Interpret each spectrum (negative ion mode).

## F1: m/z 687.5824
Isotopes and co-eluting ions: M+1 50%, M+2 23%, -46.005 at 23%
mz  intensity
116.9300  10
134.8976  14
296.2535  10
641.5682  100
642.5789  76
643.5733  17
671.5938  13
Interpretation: Reads as inorganic or metal-containing ion. (p = 0.80). Observed at 659 s.

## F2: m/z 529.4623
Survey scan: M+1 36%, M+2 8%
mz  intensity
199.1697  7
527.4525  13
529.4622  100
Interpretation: Tentative composition C35H61O3-. This scan alone may not settle the call. Observed at 659 s.

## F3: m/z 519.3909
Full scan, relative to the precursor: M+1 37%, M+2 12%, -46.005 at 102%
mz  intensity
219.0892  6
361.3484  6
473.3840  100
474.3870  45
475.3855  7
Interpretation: Tentative composition C28H55O8-. This scan alone may not settle the call. (p = 0.80). Observed at 660 s.
Peak formulas, by exact mass: 473.3840 = C27H53O6- loss of CH2O2; 361.3484 = C25H45O- loss of C3H10O7

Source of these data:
Organism: Asparagopsis taxiformis
Instrument: Bruker timsTOF
Study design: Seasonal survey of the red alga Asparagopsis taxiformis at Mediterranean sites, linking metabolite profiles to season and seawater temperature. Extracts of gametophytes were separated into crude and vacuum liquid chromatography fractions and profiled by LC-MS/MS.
Sampling year: 2023
Material: gametophyte thalli
Time: Spring
Run details: temp: 21
Project: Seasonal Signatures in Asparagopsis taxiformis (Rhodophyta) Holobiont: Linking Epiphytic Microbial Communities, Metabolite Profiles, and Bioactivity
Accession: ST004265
